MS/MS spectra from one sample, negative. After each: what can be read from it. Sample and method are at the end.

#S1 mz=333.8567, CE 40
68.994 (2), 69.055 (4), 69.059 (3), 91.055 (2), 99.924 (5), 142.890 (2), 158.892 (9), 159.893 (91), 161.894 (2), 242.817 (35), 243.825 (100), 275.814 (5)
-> Likely inorganic or metal-containing ion. It comes off at 0.1 min.

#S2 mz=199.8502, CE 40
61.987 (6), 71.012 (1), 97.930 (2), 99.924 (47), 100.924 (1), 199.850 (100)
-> Likely inorganic or metal-containing ion. It comes off at 0.0 min.

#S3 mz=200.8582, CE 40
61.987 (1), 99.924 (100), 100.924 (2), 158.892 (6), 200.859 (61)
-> Likely inorganic or metal-containing ion. It comes off at 0.0 min.

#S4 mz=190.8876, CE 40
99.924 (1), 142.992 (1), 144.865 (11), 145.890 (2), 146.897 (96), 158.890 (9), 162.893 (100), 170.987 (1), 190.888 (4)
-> Likely inorganic or metal-containing ion. It comes off at 0.0 min.

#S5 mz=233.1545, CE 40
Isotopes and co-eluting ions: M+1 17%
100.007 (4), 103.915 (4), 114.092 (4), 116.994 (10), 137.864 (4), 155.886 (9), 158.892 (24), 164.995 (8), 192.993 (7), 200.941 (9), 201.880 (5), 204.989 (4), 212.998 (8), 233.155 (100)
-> Tentative composition C15H21O2-. This scan alone may not settle the call. It comes off at 0.0 min.

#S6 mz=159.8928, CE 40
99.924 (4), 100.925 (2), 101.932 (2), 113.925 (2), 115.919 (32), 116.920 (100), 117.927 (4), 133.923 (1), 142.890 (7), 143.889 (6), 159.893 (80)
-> Likely inorganic or metal-containing ion. It comes off at 0.0 min.

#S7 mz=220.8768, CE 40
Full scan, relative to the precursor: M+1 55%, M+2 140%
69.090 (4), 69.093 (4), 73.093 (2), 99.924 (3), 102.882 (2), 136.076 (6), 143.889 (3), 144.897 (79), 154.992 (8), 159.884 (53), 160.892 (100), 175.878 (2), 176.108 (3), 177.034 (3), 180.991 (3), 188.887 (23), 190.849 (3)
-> Likely inorganic or metal-containing ion. It comes off at 0.1 min.

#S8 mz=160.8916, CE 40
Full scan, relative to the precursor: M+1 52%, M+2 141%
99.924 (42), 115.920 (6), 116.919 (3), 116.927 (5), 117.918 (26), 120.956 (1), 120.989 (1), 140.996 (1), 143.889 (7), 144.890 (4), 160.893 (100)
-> Likely inorganic or metal-containing ion. It comes off at 0.0 min.

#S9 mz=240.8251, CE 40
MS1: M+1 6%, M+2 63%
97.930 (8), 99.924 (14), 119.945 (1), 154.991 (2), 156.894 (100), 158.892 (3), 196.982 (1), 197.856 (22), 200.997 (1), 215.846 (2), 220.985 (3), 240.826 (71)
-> Likely inorganic or metal-containing ion. It comes off at 0.1 min.

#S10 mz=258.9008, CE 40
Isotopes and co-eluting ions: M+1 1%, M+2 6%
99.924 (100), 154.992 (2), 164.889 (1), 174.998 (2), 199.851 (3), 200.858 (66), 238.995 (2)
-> Likely inorganic or metal-containing ion. It comes off at 0.1 min.

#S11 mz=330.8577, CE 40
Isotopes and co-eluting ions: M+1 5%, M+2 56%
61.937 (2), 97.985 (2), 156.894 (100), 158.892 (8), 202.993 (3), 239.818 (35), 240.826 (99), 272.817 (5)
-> Likely inorganic or metal-containing ion. It comes off at 0.1 min.

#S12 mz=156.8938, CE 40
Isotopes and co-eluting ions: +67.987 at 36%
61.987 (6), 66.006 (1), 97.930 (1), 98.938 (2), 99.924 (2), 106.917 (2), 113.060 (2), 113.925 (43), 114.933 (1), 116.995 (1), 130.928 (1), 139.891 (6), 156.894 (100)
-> Likely inorganic or metal-containing ion. It comes off at 0.0 min.

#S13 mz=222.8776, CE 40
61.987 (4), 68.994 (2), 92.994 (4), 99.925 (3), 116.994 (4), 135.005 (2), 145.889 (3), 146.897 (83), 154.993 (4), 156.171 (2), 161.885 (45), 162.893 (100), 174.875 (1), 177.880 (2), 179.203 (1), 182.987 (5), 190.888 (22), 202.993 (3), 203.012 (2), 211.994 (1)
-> Likely inorganic or metal-containing ion. It comes off at 0.1 min.

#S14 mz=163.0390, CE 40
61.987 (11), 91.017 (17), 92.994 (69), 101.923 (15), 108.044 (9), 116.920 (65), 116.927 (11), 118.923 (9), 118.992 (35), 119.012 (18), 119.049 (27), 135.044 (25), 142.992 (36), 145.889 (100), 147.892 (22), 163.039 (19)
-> Unassigned. The spectrum may be mixed. It comes off at 0.0 min.

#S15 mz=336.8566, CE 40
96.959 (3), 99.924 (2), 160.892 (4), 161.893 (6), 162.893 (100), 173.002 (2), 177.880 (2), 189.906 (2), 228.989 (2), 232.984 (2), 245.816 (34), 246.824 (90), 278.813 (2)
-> Likely inorganic or metal-containing ion. It comes off at 0.0 min.

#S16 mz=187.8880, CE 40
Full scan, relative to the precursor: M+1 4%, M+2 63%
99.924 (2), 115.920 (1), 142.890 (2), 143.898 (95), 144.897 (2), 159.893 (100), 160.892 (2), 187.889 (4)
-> Likely inorganic or metal-containing ion. It comes off at 0.0 min.

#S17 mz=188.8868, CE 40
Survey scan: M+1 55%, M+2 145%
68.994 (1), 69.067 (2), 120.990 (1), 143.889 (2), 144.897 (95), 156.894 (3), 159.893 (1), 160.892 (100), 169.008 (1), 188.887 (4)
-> Likely inorganic or metal-containing ion. It comes off at 0.0 min.

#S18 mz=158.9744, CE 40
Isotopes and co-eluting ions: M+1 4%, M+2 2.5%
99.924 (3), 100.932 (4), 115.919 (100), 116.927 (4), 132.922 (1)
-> Likely inorganic or metal-containing ion. It comes off at 0.0 min.

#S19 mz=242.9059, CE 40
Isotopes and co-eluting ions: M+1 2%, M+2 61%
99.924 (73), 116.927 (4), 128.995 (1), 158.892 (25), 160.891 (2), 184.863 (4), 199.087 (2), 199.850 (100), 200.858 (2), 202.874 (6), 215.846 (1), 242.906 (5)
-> Likely inorganic or metal-containing ion. It comes off at 0.0 min.

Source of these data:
Source: Mus musculus
Mass spectrometer: Thermo Q Exactive Plus Orbitrap
This injection: material: heart; genotype: Fgf21 floxed control (wild type); time: 8 weeks post-surgery; treatment: sham surgery (control); method: negative ion mode, reversed phase C18; sample source: Heart
Study: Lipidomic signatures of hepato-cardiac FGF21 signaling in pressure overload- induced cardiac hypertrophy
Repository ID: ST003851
